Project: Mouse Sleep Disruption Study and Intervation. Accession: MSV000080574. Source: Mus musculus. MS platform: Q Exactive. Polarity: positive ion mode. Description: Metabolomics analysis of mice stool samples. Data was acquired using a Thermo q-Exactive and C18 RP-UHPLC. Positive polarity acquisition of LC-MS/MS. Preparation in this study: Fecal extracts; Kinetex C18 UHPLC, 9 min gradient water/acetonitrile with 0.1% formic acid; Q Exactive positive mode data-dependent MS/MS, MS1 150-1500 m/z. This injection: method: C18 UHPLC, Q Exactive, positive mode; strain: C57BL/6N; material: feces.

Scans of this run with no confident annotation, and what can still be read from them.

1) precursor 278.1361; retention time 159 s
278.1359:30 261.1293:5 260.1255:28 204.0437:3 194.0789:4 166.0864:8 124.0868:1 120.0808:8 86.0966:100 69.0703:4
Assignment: Precursor loses H2O to 260.1255. Low-mass fragments fit 120.0808 C8H10N+, 86.0966 C5H12N+. Candidate ion formulas, none certain: C13H21NNaO4+, score 0.43. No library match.

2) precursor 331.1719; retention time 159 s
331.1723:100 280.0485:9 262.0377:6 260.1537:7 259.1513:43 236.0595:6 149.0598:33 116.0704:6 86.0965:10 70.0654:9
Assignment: Low-mass fragments fit 116.0704 C5H10NO2+, 86.0965 C5H12N+, 70.0654 C4H8N+. No formula scored well. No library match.

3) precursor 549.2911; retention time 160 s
287.1597:42[C13H23N2O5+] 263.1389:63[C14H19N2O3+] 259.1649:64[C12H23N2O4+] 146.0812:100[C6H12NO3+] 120.0808:51[C8H10N+] 116.0706:76[C5H10NO2+] 100.0756:23[C5H10NO+] 86.0965:60[C5H12N+] 72.0810:20[C4H10N+] 70.0654:30[C4H8N+]
Assignment: Ion C27H41N4O8+, likely [M+H]+ of C27H40N4O8; structure open.

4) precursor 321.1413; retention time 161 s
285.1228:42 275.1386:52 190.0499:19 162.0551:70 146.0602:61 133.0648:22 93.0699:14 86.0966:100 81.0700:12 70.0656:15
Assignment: Low-mass fragments fit 93.0699 C7H9+, 86.0966 C5H12N+, 81.0700 C6H9+, 70.0656 C4H8N+. No formula scored well. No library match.

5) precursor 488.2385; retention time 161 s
243.1340:22[C11H19N2O4+] 199.1802:11[C11H23N2O+] 166.0500:33[C8H8NO3+] 120.0808:22[C8H10N+] 116.0706:12[C5H10NO2+] 86.0965:100[C5H12N+] 84.0809:9[C5H10N+] 84.0444:9[C4H6NO+] 72.0811:19[C4H10N+] 70.0655:34[C4H8N+]
Assignment: Tentative composition C25H34N3O7+. Another ion of the same compound would help confirm this.

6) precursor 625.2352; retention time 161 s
625.2323:39[C30H38N2NaO11+ precursor] 463.1827:34[C24H28N2NaO6+ loss of C6H10O5] 205.0471:58[C9H10NaO4+] 129.1021:23[C6H13N2O+] 120.0806:34[C8H10N+] 116.0707:33[C5H10NO2+] 86.0965:100[C5H12N+] 84.0808:21[C5H10N+] 72.0811:40[C4H10N+] 70.0655:63[C4H8N+]
Assignment: Ion C30H38N2NaO11+, likely [M+Na]+ of C30H38N2O11; structure open. Another ion of the same compound would help confirm this.

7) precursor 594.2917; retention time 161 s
576.2799:14[C31H38N5O6+ loss of H2O] 348.1709:18[C21H22N3O2+] 305.1277:52[C19H17N2O2+] 268.1443:51[C16H18N3O+] 225.1025:14[C14H13N2O+] 224.1271:15 223.1232:100[C15H15N2+] 208.0758:31[C14H10NO+] 86.0965:24[C5H12N+] 70.0654:16[C4H8N+]
Assignment: Tentative composition C31H40N5O7+.

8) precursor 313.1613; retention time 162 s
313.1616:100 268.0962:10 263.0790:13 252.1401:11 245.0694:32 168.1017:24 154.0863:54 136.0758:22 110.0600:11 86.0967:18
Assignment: Low-mass fragments fit 86.0967 C5H12N+. No formula scored well. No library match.

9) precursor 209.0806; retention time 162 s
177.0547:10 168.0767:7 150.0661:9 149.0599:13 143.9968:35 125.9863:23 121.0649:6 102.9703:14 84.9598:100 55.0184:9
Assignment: Composition C11H13O4+; not identified further. A better scan would help confirm this. Some main peaks are unassigned, so the spectrum may be mixed.

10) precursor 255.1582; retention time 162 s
237.1487:44[C14H21O3+ loss of H2O] 181.1219:49[C11H17O2+ loss of C3H6O2] 163.1117:80[C11H15O+ loss of C3H8O3] 145.1015:46[C11H13+ loss of C3H10O4] 135.1167:75[C10H15+ loss of C4H8O4] 121.1012:100[C9H13+ loss of C5H10O4] 95.0856:51[C7H11+ loss of C7H12O4] 93.0700:47[C7H9+ loss of C7H14O4] 81.0701:46[C6H9+ loss of C8H14O4] 76.0395:47
Assignment: Ion C14H23O4+, likely [M+H]+ of C14H22O4; structure open.

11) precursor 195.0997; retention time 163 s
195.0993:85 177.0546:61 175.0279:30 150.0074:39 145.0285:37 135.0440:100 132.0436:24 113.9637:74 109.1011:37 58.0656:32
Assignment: Low-mass fragments fit 109.1011 C8H13+, 58.0656 C3H8N+. No formula scored well. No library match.

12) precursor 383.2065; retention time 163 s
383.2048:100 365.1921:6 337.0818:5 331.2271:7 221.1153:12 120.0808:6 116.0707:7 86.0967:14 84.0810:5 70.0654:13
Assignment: Low-mass fragments fit 120.0808 C8H10N+, 116.0707 C5H10NO2+, 86.0967 C5H12N+, 84.0810 C5H10N+, 70.0654 C4H8N+. Candidate ion formulas, none certain: C21H27N4O3+, score 0.17. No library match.

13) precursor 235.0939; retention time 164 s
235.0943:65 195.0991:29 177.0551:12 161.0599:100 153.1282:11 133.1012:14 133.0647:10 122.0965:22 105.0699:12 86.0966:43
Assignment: Low-mass fragments fit 133.1012 C10H13+, 105.0699 C8H9+, 86.0966 C5H12N+. No formula scored well. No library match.

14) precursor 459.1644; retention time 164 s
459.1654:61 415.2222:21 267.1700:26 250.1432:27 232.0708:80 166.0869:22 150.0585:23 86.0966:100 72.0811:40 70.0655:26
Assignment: Low-mass fragments fit 86.0966 C5H12N+, 72.0811 C4H10N+, 70.0655 C4H8N+. No formula scored well. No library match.

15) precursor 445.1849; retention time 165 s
445.1840:45[C25H25N4O4+ precursor] 206.1176:7[C12H16NO2+] 173.1288:17 131.0705:16[C6H11O3+] 120.0808:18[C8H10N+] 116.0706:35[C5H10NO2+] 86.0966:100[C5H12N+] 72.0810:25[C4H10N+] 70.0654:37[C4H8N+] 59.0497:15[C3H7O+]
Assignment: Tentative composition C25H25N4O4+. Another ion of the same compound would help confirm this.

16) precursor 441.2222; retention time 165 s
357.1813:36[C20H25N2O4+ loss of CH8O4] 321.1796:28[C17H25N2O4+ loss of C4H8O4] 167.0701:18[C9H11O3+] 136.0758:46[C8H10NO+] 128.1071:66[C7H14NO+] 120.0808:81[C8H10N+] 116.0706:23[C5H10NO2+] 86.0966:100[C5H12N+] 72.0812:32[C4H10N+] 70.0654:50[C4H8N+]
Assignment: Tentative composition C21H33N2O8+. Class: Carboxylic acids and derivatives.

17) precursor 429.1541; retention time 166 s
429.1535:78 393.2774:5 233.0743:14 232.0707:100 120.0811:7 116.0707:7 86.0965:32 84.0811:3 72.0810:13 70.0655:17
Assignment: Low-mass fragments fit 120.0811 C8H10N+, 116.0707 C5H10NO2+, 86.0965 C5H12N+, 72.0810 C4H10N+, 70.0655 C4H8N+. No formula scored well. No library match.

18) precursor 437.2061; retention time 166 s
437.2054:100[C23H30N2NaO5+ precursor] 293.1594:7 276.1335:17 180.1021:3[C10H14NO2+] 116.0705:9[C5H10NO2+] 110.0708:3 86.0966:20[C5H12N+] 84.0808:4[C5H10N+] 72.0811:8[C4H10N+] 70.0655:18[C4H8N+]
Assignment: Ion C23H30N2NaO5+, likely [M+Na]+ of C23H30N2O5; structure open. Another ion of the same compound would help confirm this.

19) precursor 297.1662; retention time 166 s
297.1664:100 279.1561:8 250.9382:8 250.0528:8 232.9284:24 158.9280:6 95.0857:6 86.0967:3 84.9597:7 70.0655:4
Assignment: Precursor loses H2O to 279.1561. Low-mass fragments fit 95.0857 C7H11+, 86.0967 C5H12N+, 70.0655 C4H8N+. No formula scored well. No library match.

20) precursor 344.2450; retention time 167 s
344.2435:100[C18H34NO5+ precursor] 201.1482:22[C11H21O3+ loss of C7H13NO2] 163.0753:17[C10H11O2+ loss of C8H23NO3] 137.1325:69[C10H17+] 123.1167:18[C9H15+] 95.0854:21[C7H11+] 86.0965:25[C5H12N+] 85.0286:54[C4H5O2+] 81.0701:23[C6H9+] 60.0813:17[C3H10N+]
Assignment: A weak lead: CAR 11:1;O, C18H33NO5, [M+H]+.

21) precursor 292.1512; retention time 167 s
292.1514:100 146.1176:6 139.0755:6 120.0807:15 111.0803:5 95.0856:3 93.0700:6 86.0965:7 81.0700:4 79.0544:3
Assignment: Low-mass fragments fit 120.0807 C8H10N+, 95.0856 C7H11+, 93.0700 C7H9+, 86.0965 C5H12N+, 81.0700 C6H9+, 79.0544 C6H7+. No formula scored well. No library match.

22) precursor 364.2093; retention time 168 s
364.2094:100[C20H30NO5+ precursor] 347.2018:7 346.1994:29[C20H28NO4+ loss of H2O] 251.1239:14 222.0220:7 210.0210:8 86.0965:8[C5H12N+] 81.0701:7[C6H9+] 72.0811:7[C4H10N+] 70.0656:14[C4H8N+]
Assignment: Tentative composition C20H30NO5+. A better scan would help confirm this.

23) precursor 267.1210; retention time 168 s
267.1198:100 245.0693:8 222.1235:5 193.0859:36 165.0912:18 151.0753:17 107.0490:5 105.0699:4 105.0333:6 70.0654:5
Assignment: Low-mass fragments fit 105.0699 C8H9+, 70.0654 C4H8N+. No formula scored well. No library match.

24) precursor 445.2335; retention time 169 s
445.2334:23[C24H33N2O6+ precursor] 268.1733:12 267.1701:72[C14H23N2O3+ loss of C10H10O3] 251.1469:15 250.1437:100[C14H20NO3+ loss of C10H13NO3] 249.1598:5[C14H21N2O2+ loss of C10H12O4] 179.0703:16[C10H11O3+] 138.0631:4 137.0597:49[C8H9O2+] 72.0811:58[C4H10N+]
Assignment: [M+H]+ of C24H32N2O6; best candidate, uncertain: JBIR-94, COc1cc(CCC(=O)NCCCCNC(=O)CCc2ccc(O)c(OC)c2)ccc1O. Class: Phenols.
Chance of each structure for C24H32N2O6 [M+H]+: JBIR-94, COc1cc(CCC(=O)NCCCCNC(=O)CCc2ccc(O)c(OC)c2)ccc1O 0.70 | other 0.30

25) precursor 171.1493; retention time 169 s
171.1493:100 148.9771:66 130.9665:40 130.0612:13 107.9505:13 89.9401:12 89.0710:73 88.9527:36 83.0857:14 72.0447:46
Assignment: [M+H]+ of C9H18N2O; best candidate, uncertain: 3-Cyclohexyl-1,1-dimethylurea, CN(C)C(=O)NC1CCCCC1.

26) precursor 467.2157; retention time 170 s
467.2152:100[C24H32N2NaO6+ precursor] 452.1917:1 258.1087:1[C13H17NNaO3+] 244.0940:1[C12H15NNaO3+] 156.0769:11 116.0707:1[C5H10NO2+] 110.0713:7 86.0965:2[C5H12N+] 72.0810:1[C4H10N+] 70.0654:1[C4H8N+]
Assignment: [M+Na]+ of C24H32N2O6; best candidate, uncertain: JBIR-94, COc1cc(CCC(=O)NCCCCNC(=O)CCc2ccc(O)c(OC)c2)ccc1O. Another ion of the same compound would help confirm this.

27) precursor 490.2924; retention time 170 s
446.2368:18 445.2333:66[C24H33N2O6+ loss of C2H7N] 268.1739:12 267.1701:87[C14H23N2O3+] 251.1469:14 250.1436:100[C14H20NO3+] 179.0703:12[C10H11O3+] 137.0597:33[C8H9O2+] 86.0965:11[C5H12N+] 72.0811:54[C4H10N+]
Assignment: Tentative composition C26H40N3O6+.

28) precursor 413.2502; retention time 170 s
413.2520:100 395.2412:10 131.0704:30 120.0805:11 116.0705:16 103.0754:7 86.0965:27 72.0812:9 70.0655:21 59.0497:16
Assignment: Precursor loses H2O to 395.2412. Low-mass fragments fit 120.0805 C8H10N+, 116.0705 C5H10NO2+, 86.0965 C5H12N+, 72.0812 C4H10N+, 70.0655 C4H8N+, 59.0497 C3H7O+. No formula scored well. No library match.

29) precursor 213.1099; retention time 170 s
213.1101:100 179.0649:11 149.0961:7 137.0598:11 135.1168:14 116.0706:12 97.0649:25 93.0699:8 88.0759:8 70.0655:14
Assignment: Low-mass fragments fit 88.0759 C4H10NO+, 70.0655 C4H8N+. No formula scored well. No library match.

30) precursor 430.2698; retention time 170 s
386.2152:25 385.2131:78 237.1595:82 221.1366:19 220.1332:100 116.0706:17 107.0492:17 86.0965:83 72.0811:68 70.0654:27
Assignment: Precursor loses C2H7N to 385.2131. Low-mass fragments fit 116.0706 C5H10NO2+, 86.0965 C5H12N+, 72.0811 C4H10N+, 70.0654 C4H8N+. Candidate ion formulas, none certain: C24H36N3O4+, score 0.14. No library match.

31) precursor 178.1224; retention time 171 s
178.1227:100[C11H16NO+ precursor] 145.0281:2 132.0807:5[C9H10N+ loss of C2H6O] 128.9509:2 120.0525:4 119.0492:46[C8H7O+ from *CC(=O)c1ccccc1] 91.0542:11[C7H7+ loss of C4H9NO] 60.0530:2 59.0496:41[C3H7O+ loss of C8H9N] 58.0656:18[C3H8N+ dimethyliminium]
Assignment: Likely trimethyl(phenacyl)azanium, C[N+](C)(C)CC(=O)c1ccccc1 (C11H16NO, [M]+).
Chance of each structure for C11H16NO [M]+: trimethyl(phenacyl)azanium, C[N+](C)(C)CC(=O)c1ccccc1 0.72 | other 0.28

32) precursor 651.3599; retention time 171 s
387.1913:39[C21H27N2O5+] 369.1810:50[C21H25N2O4+] 359.1967:84[C20H27N2O4+] 341.1861:100[C20H25N2O3+] 339.1704:40[C20H23N2O3+] 311.1747:85[C19H23N2O2+] 264.1228:77[C14H18NO4+] 212.1280:45[C11H18NO3+] 116.0706:56[C5H10NO2+] 86.0966:51[C5H12N+]
Assignment: Tentative composition C32H51N4O10+.

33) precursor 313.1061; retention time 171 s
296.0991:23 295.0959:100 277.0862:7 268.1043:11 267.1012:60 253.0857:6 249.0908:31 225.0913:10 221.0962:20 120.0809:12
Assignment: Precursor loses H2O to 295.0959, CH2O2 to 267.1012, CH2O2 + H2O to 249.0908. Low-mass fragments fit 120.0809 C8H10N+. No formula scored well. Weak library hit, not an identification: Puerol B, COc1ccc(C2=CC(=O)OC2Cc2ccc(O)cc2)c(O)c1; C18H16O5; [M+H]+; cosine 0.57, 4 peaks.

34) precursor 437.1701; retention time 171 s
437.1697:37[C24H25N2O6+ precursor] 421.1476:24 420.1443:78[C24H22NO6+ loss of NH3] 379.1010:24 378.0976:100[C21H16NO6+ loss of C3H9N] 366.0972:10[C20H16NO6+ loss of C4H9N] 349.0702:11[C20H13O6+ loss of C4H12N2] 86.0966:6[C5H12N+] 72.0811:81[C4H10N+] 70.0655:5[C4H8N+]
Assignment: Tentative composition C24H25N2O6+.
